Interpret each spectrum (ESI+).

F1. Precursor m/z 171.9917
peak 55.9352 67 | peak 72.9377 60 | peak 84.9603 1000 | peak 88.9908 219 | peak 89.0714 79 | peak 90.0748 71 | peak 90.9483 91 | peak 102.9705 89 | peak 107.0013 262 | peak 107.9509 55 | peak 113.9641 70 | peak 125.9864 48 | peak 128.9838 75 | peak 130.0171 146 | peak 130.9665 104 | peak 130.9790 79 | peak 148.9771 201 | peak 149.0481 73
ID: Likely calcium adduct ion: CaC5H5N2ONa+. RT 5.6 min.

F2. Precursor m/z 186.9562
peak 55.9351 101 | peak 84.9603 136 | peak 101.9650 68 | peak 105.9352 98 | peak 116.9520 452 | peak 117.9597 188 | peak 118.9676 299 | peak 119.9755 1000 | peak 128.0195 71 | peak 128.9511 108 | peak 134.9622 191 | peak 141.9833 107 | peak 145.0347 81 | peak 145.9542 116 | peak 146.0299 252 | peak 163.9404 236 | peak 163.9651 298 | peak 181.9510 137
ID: Reads as inorganic or metal-containing ion. RT 5.6 min.

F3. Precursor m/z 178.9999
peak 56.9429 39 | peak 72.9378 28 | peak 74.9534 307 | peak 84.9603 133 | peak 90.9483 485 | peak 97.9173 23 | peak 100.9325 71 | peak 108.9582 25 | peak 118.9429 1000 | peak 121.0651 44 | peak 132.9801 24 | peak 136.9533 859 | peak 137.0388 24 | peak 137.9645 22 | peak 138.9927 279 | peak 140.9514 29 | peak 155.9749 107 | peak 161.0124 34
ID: Reads as inorganic or metal-containing ion. RT 5.7 min.

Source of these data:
Species: Gossypium
Acquired on: Q Exactive
Preparation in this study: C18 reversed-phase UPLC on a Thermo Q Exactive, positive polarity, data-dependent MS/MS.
Sample: method: C18 reversed phase UPLC, positive mode, Q Exactive; material: cotton leaves
Project: Massive Cotton pos gutcontent faeces
MassIVE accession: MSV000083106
